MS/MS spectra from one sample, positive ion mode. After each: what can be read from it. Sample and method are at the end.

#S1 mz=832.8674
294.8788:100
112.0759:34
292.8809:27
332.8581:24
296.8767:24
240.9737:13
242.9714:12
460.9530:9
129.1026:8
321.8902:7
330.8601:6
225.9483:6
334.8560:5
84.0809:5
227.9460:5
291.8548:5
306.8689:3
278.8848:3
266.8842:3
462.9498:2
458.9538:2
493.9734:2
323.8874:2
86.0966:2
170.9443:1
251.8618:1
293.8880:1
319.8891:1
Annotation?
Low-mass fragments fit 129.1026 C6H13N2O+, 112.0759 C6H10NO+. No confident formula. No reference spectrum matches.

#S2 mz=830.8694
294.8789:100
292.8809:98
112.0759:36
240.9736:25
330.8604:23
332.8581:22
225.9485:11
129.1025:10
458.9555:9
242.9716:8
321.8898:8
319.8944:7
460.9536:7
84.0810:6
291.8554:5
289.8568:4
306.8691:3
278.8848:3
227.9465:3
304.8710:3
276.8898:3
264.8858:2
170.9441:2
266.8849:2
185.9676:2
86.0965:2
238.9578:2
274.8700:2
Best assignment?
Low-mass fragments fit 129.1025 C6H13N2O+, 112.0759 C6H10NO+, 84.0810 C5H10N+. No confident formula. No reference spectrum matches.

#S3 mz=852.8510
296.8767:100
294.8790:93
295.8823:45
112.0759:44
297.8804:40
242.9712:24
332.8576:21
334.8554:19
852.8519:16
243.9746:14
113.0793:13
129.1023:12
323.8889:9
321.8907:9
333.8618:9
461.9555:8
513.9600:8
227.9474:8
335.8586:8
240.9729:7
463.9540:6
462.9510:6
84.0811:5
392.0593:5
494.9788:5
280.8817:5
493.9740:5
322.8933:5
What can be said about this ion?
Low-mass fragments fit 129.1023 C6H13N2O+, 112.0759 C6H10NO+, 84.0811 C5H10N+. No confident formula. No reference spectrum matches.

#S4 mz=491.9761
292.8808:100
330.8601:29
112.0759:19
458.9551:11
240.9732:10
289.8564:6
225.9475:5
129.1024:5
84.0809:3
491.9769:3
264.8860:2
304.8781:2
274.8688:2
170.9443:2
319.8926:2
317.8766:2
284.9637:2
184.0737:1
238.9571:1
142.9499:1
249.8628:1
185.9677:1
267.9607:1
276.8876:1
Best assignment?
Fragments: 330.8601 C10H5Br2O3+, 292.8808 C8H7Br2O2+. C16H20Br2N3O5+; most likely C16H19Br2N3O5 as [M+H]+. No structure assigned. Confidence 0.84.

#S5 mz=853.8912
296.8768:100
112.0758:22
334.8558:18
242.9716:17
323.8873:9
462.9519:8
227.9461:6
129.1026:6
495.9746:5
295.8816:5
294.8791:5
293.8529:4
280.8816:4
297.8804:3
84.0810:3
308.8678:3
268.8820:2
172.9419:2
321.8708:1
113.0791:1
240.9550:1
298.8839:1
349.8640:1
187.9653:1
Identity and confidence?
Low-mass fragments fit 129.1026 C6H13N2O+, 112.0758 C6H10NO+. No confident formula. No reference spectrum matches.

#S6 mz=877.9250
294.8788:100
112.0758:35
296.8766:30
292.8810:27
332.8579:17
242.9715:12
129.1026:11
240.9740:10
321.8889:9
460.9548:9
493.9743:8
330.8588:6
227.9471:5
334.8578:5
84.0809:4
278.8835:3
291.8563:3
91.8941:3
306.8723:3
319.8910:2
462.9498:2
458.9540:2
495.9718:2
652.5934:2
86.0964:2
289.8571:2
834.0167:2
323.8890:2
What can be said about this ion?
Low-mass fragments fit 129.1026 C6H13N2O+, 112.0758 C6H10NO+. No confident formula. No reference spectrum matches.

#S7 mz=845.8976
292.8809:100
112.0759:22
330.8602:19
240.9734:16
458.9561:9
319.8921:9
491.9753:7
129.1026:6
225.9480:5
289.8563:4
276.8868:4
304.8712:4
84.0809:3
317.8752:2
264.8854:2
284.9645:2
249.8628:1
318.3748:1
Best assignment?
Low-mass fragments fit 129.1026 C6H13N2O+, 112.0759 C6H10NO+. No confident formula. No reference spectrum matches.

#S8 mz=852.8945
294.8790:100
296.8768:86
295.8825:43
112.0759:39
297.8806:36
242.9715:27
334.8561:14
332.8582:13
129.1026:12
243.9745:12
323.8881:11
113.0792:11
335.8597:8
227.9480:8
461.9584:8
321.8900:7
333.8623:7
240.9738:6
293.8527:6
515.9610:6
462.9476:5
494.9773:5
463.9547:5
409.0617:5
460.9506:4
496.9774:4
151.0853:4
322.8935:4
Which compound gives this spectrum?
Low-mass fragments fit 129.1026 C6H13N2O+, 112.0759 C6H10NO+. No confident formula. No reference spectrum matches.

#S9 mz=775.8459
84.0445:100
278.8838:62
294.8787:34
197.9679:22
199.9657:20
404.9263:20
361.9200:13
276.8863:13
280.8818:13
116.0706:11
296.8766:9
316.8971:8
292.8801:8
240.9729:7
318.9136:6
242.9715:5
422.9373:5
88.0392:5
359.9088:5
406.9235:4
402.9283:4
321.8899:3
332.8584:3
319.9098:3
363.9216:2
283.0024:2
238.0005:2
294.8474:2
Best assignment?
Low-mass fragments fit 116.0706 C5H10NO2+, 84.0445 C4H6NO+. Commonly read as 84.0445 (glutamate or glutamine fragment), though other structures fit. No confident formula. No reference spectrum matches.

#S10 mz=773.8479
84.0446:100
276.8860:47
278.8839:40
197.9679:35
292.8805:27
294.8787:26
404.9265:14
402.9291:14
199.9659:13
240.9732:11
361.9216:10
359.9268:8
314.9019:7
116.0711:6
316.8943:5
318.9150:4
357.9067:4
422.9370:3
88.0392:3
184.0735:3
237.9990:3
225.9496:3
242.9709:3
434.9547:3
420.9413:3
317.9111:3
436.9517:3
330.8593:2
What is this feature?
Low-mass fragments fit 116.0711 C5H10NO2+, 84.0446 C4H6NO+. Commonly read as 84.0446 (glutamate or glutamine fragment), though other structures fit. No confident formula. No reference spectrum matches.

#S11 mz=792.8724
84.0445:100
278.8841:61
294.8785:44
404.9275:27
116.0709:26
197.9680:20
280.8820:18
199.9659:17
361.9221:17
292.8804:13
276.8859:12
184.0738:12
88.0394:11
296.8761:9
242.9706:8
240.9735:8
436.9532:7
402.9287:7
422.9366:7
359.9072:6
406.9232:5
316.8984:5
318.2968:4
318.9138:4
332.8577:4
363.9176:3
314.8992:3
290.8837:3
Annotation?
Low-mass fragments fit 116.0709 C5H10NO2+, 88.0394 C3H6NO2+, 84.0445 C4H6NO+. Commonly read as 84.0445 (glutamate or glutamine fragment), though other structures fit. No confident formula. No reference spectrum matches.

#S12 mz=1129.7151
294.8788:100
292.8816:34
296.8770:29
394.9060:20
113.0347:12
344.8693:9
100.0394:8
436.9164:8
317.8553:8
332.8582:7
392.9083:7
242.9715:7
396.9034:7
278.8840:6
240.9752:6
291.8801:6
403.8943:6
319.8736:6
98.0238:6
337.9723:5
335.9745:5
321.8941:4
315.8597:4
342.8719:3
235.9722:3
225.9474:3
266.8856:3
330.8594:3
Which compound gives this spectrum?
Low-mass fragments fit 113.0347 C4H5N2O2+, 100.0394 C4H6NO2+, 98.0238 C4H4NO2+. No confident formula. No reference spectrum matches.

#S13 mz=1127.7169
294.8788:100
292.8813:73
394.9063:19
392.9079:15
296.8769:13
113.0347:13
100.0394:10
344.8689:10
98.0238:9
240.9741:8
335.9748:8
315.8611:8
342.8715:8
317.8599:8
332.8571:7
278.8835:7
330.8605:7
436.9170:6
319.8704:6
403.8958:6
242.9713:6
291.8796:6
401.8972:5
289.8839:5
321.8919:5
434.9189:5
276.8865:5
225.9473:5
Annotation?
Low-mass fragments fit 113.0347 C4H5N2O2+, 100.0394 C4H6NO2+, 98.0238 C4H4NO2+. No confident formula. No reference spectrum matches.

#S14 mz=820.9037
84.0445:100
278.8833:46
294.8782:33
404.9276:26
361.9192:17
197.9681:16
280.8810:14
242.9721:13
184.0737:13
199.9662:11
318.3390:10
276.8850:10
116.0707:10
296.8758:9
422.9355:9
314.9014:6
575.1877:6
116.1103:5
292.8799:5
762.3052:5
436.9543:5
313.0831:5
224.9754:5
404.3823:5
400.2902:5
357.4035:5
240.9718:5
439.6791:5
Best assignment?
Low-mass fragments fit 116.0707 C5H10NO2+, 84.0445 C4H6NO+. Commonly read as 84.0445 (glutamate or glutamine fragment), though other structures fit. No confident formula. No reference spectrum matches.

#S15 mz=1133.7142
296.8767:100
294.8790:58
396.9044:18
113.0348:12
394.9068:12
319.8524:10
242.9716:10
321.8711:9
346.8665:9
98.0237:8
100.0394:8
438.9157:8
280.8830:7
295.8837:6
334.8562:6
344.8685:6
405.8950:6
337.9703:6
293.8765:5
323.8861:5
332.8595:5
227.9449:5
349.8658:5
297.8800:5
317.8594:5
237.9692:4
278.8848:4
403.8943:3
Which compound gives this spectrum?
Low-mass fragments fit 113.0348 C4H5N2O2+, 100.0394 C4H6NO2+, 98.0237 C4H4NO2+. No confident formula. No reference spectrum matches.

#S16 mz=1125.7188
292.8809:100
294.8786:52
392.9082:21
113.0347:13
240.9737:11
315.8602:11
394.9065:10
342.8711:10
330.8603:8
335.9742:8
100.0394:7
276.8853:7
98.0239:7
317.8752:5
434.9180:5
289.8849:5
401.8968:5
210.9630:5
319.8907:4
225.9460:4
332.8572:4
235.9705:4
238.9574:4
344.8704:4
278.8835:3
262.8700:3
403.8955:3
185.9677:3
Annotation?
Low-mass fragments fit 113.0347 C4H5N2O2+, 100.0394 C4H6NO2+, 98.0239 C4H4NO2+. No confident formula. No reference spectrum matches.

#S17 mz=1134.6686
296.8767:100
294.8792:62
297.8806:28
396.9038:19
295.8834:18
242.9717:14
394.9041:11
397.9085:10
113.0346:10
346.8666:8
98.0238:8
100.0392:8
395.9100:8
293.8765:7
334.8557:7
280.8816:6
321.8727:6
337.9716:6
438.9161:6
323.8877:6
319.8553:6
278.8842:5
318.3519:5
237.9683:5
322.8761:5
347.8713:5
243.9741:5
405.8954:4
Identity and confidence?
Low-mass fragments fit 113.0346 C4H5N2O2+, 100.0392 C4H6NO2+, 98.0238 C4H4NO2+. No confident formula. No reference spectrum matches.

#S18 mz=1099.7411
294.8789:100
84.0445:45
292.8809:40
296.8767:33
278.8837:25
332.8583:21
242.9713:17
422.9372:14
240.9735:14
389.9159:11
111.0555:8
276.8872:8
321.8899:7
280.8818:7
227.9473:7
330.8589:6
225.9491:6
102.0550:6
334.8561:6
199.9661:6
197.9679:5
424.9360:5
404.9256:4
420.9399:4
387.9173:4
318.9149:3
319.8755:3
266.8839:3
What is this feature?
Low-mass fragments fit 111.0555 C5H7N2O+, 102.0550 C4H8NO2+, 84.0445 C4H6NO+. Commonly read as 84.0445 (glutamate or glutamine fragment), though other structures fit. No confident formula. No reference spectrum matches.

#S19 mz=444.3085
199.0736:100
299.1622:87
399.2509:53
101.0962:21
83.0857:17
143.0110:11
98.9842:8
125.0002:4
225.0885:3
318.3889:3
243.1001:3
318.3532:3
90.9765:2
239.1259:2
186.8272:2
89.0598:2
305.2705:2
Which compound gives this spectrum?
Neutral losses: C2H7N to 399.2509. C20H47NO7P+; most likely C20H43O7P as [M+NH4]+. No structure assigned. Confidence 0.84.
Possible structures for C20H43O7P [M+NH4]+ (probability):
  CCCCCCOCCOP(=O)(OCCOCCCC)OCCOCCCC (in silico) 10%
  something else 90%

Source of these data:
Instrument: Q Exactive
Preparation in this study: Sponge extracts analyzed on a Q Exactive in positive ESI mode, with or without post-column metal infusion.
Run details: method: positive mode, V/Ca/Mg infusion; material: sponge extract
Dataset: 06102022 QE pos-mode
Accession: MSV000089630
